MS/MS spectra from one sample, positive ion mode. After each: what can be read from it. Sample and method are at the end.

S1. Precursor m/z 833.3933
833.3870 106 = precursor
790.3835 59
714.2657 63
678.6017 55
571.2595 103
278.1228 91 = C11H20NO7+
252.1469 81
234.1358 62 = C11H16N5O+
155.0923 124 = C6H11N4O+
113.9186 51
110.0713 999 = C5H8N3+
86.0965 55 = C5H12N+
84.0805 60 = C5H10N+
70.0651 415 = C4H8N+
Annotation?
Likely formula C40H52N10O10 ([M+H]+, ion C40H53N10O10+). A better scan would help confirm this. Observed at 4.2 min.
Possible structures for C40H52N10O10 [M+H]+ (probability): 0.16 NC(=O)NCCCC(NC(=O)C(N)Cc1cnc[nH]1)C(=O)NC(CCC(=O)O)C(=O)NC(Cc1ccccc1)C(=O)N1CCCC1C(=O)NC(Cc1ccccc1)C(=O)O (in silico); 0.84 something else

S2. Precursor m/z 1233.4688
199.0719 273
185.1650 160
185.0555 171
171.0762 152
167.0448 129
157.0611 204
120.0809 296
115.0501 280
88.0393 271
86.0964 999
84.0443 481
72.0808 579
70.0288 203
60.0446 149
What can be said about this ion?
Low-mass fragments fit 171.0762 C7H11N2O3+, 157.0611 C6H9N2O3+, 120.0809 C8H10N+, 115.0501 C4H7N2O2+, 88.0393 C3H6NO2+, 86.0964 C5H12N+, 84.0443 C4H6NO+, 72.0808 C4H10N+, 70.0288 C3H4NO+, 60.0446 C2H6NO+. Commonly read as 120.0809 (phenylalanine immonium), 84.0443 (glutamate or glutamine fragment), though other structures fit. Observed at 3.8 min.

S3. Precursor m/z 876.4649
876.4566 184 = precursor
632.3379 221
488.7251 52
438.2379 82 = C25H32N3O4+
226.1185 193 = C10H16N3O3+
217.1336 72 = C13H17N2O+
195.1127 102 = C10H15N2O2+
126.0549 201 = C6H8NO2+
120.0806 229 = C8H10N+
115.0866 62 = C5H11N2O+
110.0711 52 = C5H8N3+
101.0713 55 = C4H9N2O+
98.0601 212 = C5H8NO+
70.0652 999 = C4H8N+
What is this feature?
Tentative composition C44H62N9O10+. Observed at 4.0 min.

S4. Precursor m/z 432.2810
415.2536 334 = C18H39O10+ loss of NH3
221.1381 50 = C10H21O5+ from *CCOCCOCCOCCOCCO
177.1124 173 = C8H17O4+ from *CCOCCOCCOCCO
133.0860 499 = C6H13O3+ from *CCOCCOCCO
89.0597 999 = C4H9O2+ from *CCOCCO
87.0441 54 = C4H7O2+
Best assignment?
Likely Nonaethylene glycol, OCCOCCOCCOCCOCCOCCOCCOCCOCCO (C18H38O10, [M+NH4]+). Observed at 3.9 min.
Possible structures for C18H38O10 [M+NH4]+ (probability): 0.88 Nonaethylene glycol, OCCOCCOCCOCCOCCOCCOCCOCCOCCO; 0.12 something else

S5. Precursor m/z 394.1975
229.1178 169 = C10H17N2O4+
201.1234 999 = C9H17N2O3+
183.1142 51
166.0862 126 = C9H12NO2+
156.1019 203 = C8H14NO2+
141.1021 138 = C7H13N2O+
120.0809 229 = C8H10N+
88.0392 121 = C3H6NO2+
86.0964 608 = C5H12N+
69.0699 118 = C5H9+
Which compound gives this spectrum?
[M+H]+ of C19H27N3O6; a weak lead is Asp-Ile-Phe, CCC(C)C(NC(=O)C(N)CC(=O)O)C(=O)NC(Cc1ccccc1)C(=O)O or something close to it. Observed at 4.2 min.
Possible structures for C19H27N3O6 [M+H]+ (probability): 0.52 Asp-Ile-Phe, CCC(C)C(NC(=O)C(N)CC(=O)O)C(=O)NC(Cc1ccccc1)C(=O)O; 0.07 Asp-Leu-Phe, CC(C)CC(NC(=O)C(N)CC(=O)O)C(=O)NC(Cc1ccccc1)C(=O)O; 0.41 something else

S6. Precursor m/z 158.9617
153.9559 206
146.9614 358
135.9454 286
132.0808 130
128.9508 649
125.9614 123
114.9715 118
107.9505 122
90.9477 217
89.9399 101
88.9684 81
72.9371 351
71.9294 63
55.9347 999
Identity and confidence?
Reads as inorganic or metal-containing ion. Observed at 2.9 min.

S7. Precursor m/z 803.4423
803.4387 730 = precursor
618.0886 59
559.7806 83
237.1340 230
207.9940 57
203.1031 90
193.9745 57
173.1287 94 = C8H17N2O2+
120.0805 68 = C8H10N+
115.0870 112 = C5H11N2O+
113.0713 117 = C5H9N2O+
112.0871 82 = C5H10N3+
86.0965 126 = C5H12N+
70.0652 999 = C4H8N+
Identity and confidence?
Tentative composition C37H59N10O10+. Likely class: Polypeptides. Observed at 3.9 min.

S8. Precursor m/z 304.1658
304.1641 161 = precursor
287.1389 610 = C16H19N2O3+ loss of NH3
205.0977 364 = C11H13N2O2+ loss of C5H9NO
188.0707 545 = C11H10NO2+
170.0604 215 = C11H8NO+
159.0917 999 = C10H11N2+
146.0596 181 = C9H8NO+
144.0807 465 = C10H10N+
132.0809 579 = C9H10N+
130.0650 220 = C9H8N+
113.0596 126 = C6H9O2+
98.0601 85 = C5H8NO+
72.0809 980 = C4H10N+
55.0546 123 = C4H7+
What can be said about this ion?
[M+H]+ of C16H21N3O3; probably tryptophylvaline, CC(C)C(NC(=O)C(N)Cc1c[nH]c2ccccc12)C(=O)O or a near isomer. Observed at 3.7 min.
Possible structures for C16H21N3O3 [M+H]+ (probability): 0.72 tryptophylvaline, CC(C)C(NC(=O)C(N)Cc1c[nH]c2ccccc12)C(=O)O; 0.28 something else

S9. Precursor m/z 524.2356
524.2374 49 = precursor
411.1505 48 = C17H23N4O8+
392.1815 117 = C19H26N3O6+
277.1554 131 = C15H21N2O3+
249.1598 230 = C14H21N2O2+
248.0880 258 = C8H14N3O6+
231.0611 98 = C8H11N2O6+
230.0764 62 = C8H12N3O5+
136.0758 999 = C8H10NO+
133.0607 115 = C4H9N2O3+
119.0494 54 = C8H7O+
91.0542 49 = C7H7+
88.0393 84 = C3H6NO2+
86.0964 718 = C5H12N+
What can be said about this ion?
Likely formula C23H33N5O9 ([M+H]+, ion C23H34N5O9+). Observed at 2.8 min.
Possible structures for C23H33N5O9 [M+H]+ (probability): 0.07 CCC(C)C(N)C(=O)NC(Cc1ccc(O)cc1)C(=O)NC(CC(=O)O)C(=O)NC(CC(N)=O)C(=O)O (in silico); 0.06 CC(C)CC(N)C(=O)NC(Cc1ccc(O)cc1)C(=O)NC(CC(=O)O)C(=O)NC(CC(N)=O)C(=O)O (in silico); 0.87 something else

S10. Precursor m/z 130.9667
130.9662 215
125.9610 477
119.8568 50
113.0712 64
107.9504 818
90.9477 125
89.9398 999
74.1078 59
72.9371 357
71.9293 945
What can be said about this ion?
Reads as inorganic or metal-containing ion. Observed at 2.7 min.

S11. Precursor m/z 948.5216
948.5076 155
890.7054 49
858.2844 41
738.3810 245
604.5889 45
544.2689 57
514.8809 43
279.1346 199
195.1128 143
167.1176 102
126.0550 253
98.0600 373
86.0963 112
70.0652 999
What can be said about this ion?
Low-mass fragments fit 167.1176 C9H15N2O+, 126.0550 C6H8NO2+, 98.0600 C5H8NO+, 86.0963 C5H12N+, 70.0652 C4H8N+. Commonly read as 70.0652 (proline immonium), though other structures fit. Observed at 4.0 min.

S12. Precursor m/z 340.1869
197.1286 123 = C10H17N2O2+
116.0707 999 = C5H10NO2+
86.0964 234 = C5H12N+
84.0444 156 = C4H6NO+
70.0652 445 = C4H8N+
Which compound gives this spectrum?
[M+H]+ of C16H25N3O5; a weak lead is CCC(C)C(NC(=O)C1CCC(=O)N1)C(=O)N1CCCC1C(=O)O or something close to it. Observed at 4.1 min.
Possible structures for C16H25N3O5 [M+H]+ (probability): 0.60 CCC(C)C(NC(=O)C1CCC(=O)N1)C(=O)N1CCCC1C(=O)O; 0.11 CC(C)CC(NC(=O)C1CCC(=O)N1)C(=O)N1CCCC1C(=O)O; 0.29 something else

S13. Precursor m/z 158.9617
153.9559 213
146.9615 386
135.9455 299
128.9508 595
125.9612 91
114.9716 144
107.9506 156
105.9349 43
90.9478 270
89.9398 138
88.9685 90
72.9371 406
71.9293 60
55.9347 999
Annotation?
Reads as inorganic or metal-containing ion. Observed at 4.0 min.

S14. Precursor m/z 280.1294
263.1028 192 = C13H15N2O4+ loss of NH3
246.0760 328
223.1568 565
221.0920 242 = C11H13N2O3+ loss of C2H5NO
200.0705 451 = C12H10NO2+ loss of CH8N2O2
175.0869 312 = C10H11N2O+
166.0865 184 = C9H12NO2+
150.0265 209
149.0233 611 = C8H5O3+
120.0808 241 = C8H10N+
112.0870 240 = C5H10N3+
91.0545 317 = C7H7+
86.0964 999 = C5H12N+
70.0652 853 = C4H8N+
What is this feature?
[M+H]+ of C13H17N3O4; probably asparaginyl-phenylalanine, NC(=O)CC(N)C(=O)NC(Cc1ccccc1)C(=O)O or a near isomer. Observed at 2.8 min.
Possible structures for C13H17N3O4 [M+H]+ (probability): 0.79 asparaginyl-phenylalanine, NC(=O)CC(N)C(=O)NC(Cc1ccccc1)C(=O)O; 0.21 something else

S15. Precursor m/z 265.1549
265.1548 49 = precursor
166.0863 104 = C9H12NO2+ loss of C5H9NO
120.0809 119 = C8H10N+
72.0808 999 = C4H10N+
55.0545 102 = C4H7+
Best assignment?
[M+H]+ of C14H20N2O3; probably Valylphenylalanine, CC(C)C(N)C(=O)NC(Cc1ccccc1)C(=O)O or a near isomer. Observed at 3.6 min.
Possible structures for C14H20N2O3 [M+H]+ (probability): 0.77 Valylphenylalanine, CC(C)C(N)C(=O)NC(Cc1ccccc1)C(=O)O; 0.23 something else

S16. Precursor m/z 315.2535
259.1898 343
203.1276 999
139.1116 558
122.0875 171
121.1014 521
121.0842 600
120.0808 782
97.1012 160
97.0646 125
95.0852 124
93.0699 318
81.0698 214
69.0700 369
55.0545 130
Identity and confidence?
Neutral losses: C4H8 to 259.1898. Low-mass fragments fit 139.1116 C9H15O+, 120.0808 C8H10N+, 97.1012 C7H13+, 97.0646 C6H9O+, 95.0852 C7H11+, 93.0699 C7H9+, 81.0698 C6H9+, 69.0700 C5H9+, 55.0545 C4H7+. Commonly read as 120.0808 (phenylalanine immonium), though other structures fit. Observed at 4.1 min.

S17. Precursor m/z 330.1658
219.1333 52 = C9H19N2O4+
199.0713 65 = C8H11N2O4+
171.0759 96 = C7H11N2O3+
155.1173 53 = C8H15N2O+
132.1019 453 = C6H14NO2+
126.0552 193 = C6H8NO2+
98.0602 62 = C5H8NO+
86.0965 999 = C5H12N+
84.0446 178 = C4H6NO+
60.0446 120 = C2H6NO+
Which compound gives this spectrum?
Likely formula C14H23N3O6 ([M+H]+, ion C14H24N3O6+). Observed at 3.7 min.
Possible structures for C14H23N3O6 [M+H]+ (probability): 0.07 CC(C)CC(NC(=O)C(CO)NC(=O)C1CCC(=O)N1)C(=O)O (in silico); 0.07 CCC(C)C(NC(=O)C(CO)NC(=O)C1CCC(=O)N1)C(=O)O (in silico); 0.86 something else

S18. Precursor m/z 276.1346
276.1343 100 = precursor
259.1076 621 = C14H15N2O3+ loss of NH3
170.0597 211 = C11H8NO+
160.0758 41 = C10H10NO+
159.0918 999 = C10H11N2+
144.0808 554 = C10H10N+
142.0653 80 = C10H8N+
132.0809 516 = C9H10N+
130.0652 252 = C9H8N+
88.0392 108 = C3H6NO2+
85.0284 159 = C4H5O2+
Which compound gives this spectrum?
[M+H]+ of C14H17N3O3; probably tryptophylalanine, CC(NC(=O)C(N)Cc1c[nH]c2ccccc12)C(=O)O or a near isomer. Likely class: Carboxylic acids and derivatives. Observed at 3.1 min.
Possible structures for C14H17N3O3 [M+H]+ (probability): 0.74 tryptophylalanine, CC(NC(=O)C(N)Cc1c[nH]c2ccccc12)C(=O)O; 0.26 something else

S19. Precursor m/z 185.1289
185.1288 192 = precursor
143.1182 107 = C7H15N2O+ loss of C2H2O
126.0915 999 = C7H12NO+ loss of C2H5NO
125.1075 209 = C7H13N2+ loss of C2H4O2
117.9797 127
116.9717 78
114.9564 44
100.0756 86 = C5H10NO+ loss of C4H7NO
98.0601 193 = C5H8NO+ loss of C4H9NO
What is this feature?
Tentatively N-[3-(2-oxopyrrolidin-1-yl)propyl]acetamide, CC(=O)NCCCN1CCCC1=O (C9H16N2O2, [M+H]+). Observed at 2.9 min.
Possible structures for C9H16N2O2 [M+H]+ (probability): 0.66 N-[3-(2-oxopyrrolidin-1-yl)propyl]acetamide, CC(=O)NCCCN1CCCC1=O; 0.34 something else

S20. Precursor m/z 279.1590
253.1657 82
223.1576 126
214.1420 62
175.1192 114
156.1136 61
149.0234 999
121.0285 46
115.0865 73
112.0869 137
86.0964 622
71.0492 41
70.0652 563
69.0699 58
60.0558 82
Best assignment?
Low-mass fragments fit 156.1136 C7H14N3O+, 115.0865 C5H11N2O+, 112.0869 C5H10N3+, 86.0964 C5H12N+, 70.0652 C4H8N+, 69.0699 C5H9+. Commonly read as 86.0964 (leucine or isoleucine immonium), 70.0652 (proline immonium), though other structures fit. Observed at 2.8 min.

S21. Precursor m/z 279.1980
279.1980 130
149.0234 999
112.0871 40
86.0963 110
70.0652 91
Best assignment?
Low-mass fragments fit 70.0652 C4H8N+. Observed at 2.7 min.

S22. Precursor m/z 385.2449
340.1862 64 = C16H26N3O5+ loss of C2H7N
197.1277 65 = C10H17N2O2+
116.0706 999 = C5H10NO2+
86.0964 145 = C5H12N+
84.0444 56 = C4H6NO+
70.0652 314 = C4H8N+
Which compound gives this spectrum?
Likely formula C18H32N4O5 ([M+H]+, ion C18H33N4O5+). Observed at 4.2 min.

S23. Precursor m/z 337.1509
319.1407 45 = C15H19N4O4+ loss of H2O
205.0973 174 = C11H13N2O2+
177.1021 491 = C10H13N2O+
133.0609 93 = C4H9N2O3+
120.0808 999 = C8H10N+
76.0393 68 = C2H6NO2+
Best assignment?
[M+H]+ of C15H20N4O5; a weak lead is NCC(=O)NC(Cc1ccccc1)C(=O)NCC(=O)NCC(=O)O or something close to it. Likely class: Polypeptides. Observed at 2.9 min.
Possible structures for C15H20N4O5 [M+H]+ (probability): 0.68 NCC(=O)NC(Cc1ccccc1)C(=O)NCC(=O)NCC(=O)O; 0.32 something else

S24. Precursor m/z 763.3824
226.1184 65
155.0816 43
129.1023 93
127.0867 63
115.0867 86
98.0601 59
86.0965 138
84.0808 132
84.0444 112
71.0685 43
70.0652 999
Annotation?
Low-mass fragments fit 129.1023 C6H13N2O+, 127.0867 C6H11N2O+, 115.0867 C5H11N2O+, 98.0601 C5H8NO+, 86.0965 C5H12N+, 84.0808 C5H10N+, 84.0444 C4H6NO+, 70.0652 C4H8N+. Commonly read as 70.0652 (proline immonium), though other structures fit. Observed at 3.6 min.

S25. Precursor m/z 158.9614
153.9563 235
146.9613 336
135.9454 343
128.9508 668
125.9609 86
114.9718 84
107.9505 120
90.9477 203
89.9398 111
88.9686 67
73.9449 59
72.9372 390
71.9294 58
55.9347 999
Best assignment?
Reads as inorganic or metal-containing ion. Observed at 3.5 min.

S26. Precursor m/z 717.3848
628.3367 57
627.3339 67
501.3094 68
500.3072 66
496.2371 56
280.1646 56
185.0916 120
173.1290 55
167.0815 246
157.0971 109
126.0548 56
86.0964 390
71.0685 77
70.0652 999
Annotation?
Low-mass fragments fit 173.1290 C8H17N2O2+, 167.0815 C8H11N2O2+, 157.0971 C7H13N2O2+, 126.0548 C6H8NO2+, 86.0964 C5H12N+, 70.0652 C4H8N+. Commonly read as 86.0964 (leucine or isoleucine immonium), 70.0652 (proline immonium), though other structures fit. Observed at 4.1 min.

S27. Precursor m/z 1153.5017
203.0659 161 = C7H11N2O5+
185.1651 155 = C10H21N2O+
173.0560 128 = C6H9N2O4+
157.0606 205 = C6H9N2O3+
129.0659 157 = C5H9N2O2+
120.0810 154 = C8H10N+
115.0502 218 = C4H7N2O2+
102.0550 161 = C4H8NO2+
88.0393 196 = C3H6NO2+
86.0965 999 = C5H12N+
84.0444 410 = C4H6NO+
72.0808 583 = C4H10N+
70.0652 182 = C4H8N+
60.0446 318 = C2H6NO+
Which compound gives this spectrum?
Tentative composition C48H73N12O21+. Observed at 3.7 min.

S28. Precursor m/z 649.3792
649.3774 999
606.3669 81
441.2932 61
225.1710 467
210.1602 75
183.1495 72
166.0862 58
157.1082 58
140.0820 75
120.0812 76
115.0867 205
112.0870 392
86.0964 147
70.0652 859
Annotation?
Low-mass fragments fit 157.1082 C6H13N4O+, 140.0820 C6H10N3O+, 120.0812 C8H10N+, 115.0867 C5H11N2O+, 112.0870 C5H10N3+, 86.0964 C5H12N+, 70.0652 C4H8N+. Commonly read as 86.0964 (leucine or isoleucine immonium), 70.0652 (proline immonium), though other structures fit. Observed at 3.6 min.

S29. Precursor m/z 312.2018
267.1434 254 = C11H23O7+ loss of C2H7N
249.1331 381 = C11H21O6+ loss of C2H9NO
220.1305 65
194.0802 137
161.0803 183 = C7H13O4+
117.0548 90 = C5H9O3+
99.0442 999 = C5H7O2+
89.0600 63 = C4H9O2+
80.0332 68
73.0285 146 = C3H5O2+
72.0146 63
Identity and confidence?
[M+NH4]+ of C13H26O7; a weak lead is CCOC(=O)CCOCCOCCOCCOCCO or something close to it. Observed at 3.5 min.
Possible structures for C13H26O7 [M+NH4]+ (probability): 0.35 CCOC(=O)CCOCCOCCOCCOCCO; 0.24 CCOCCOCCOCCOCCOCCC(=O)O; 0.41 something else

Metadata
Organism or sample type: Homo sapiens
Instrument: Q Exactive
Sample: clinical group: cystic fibrosis; treatment: after Trikafta
Dataset: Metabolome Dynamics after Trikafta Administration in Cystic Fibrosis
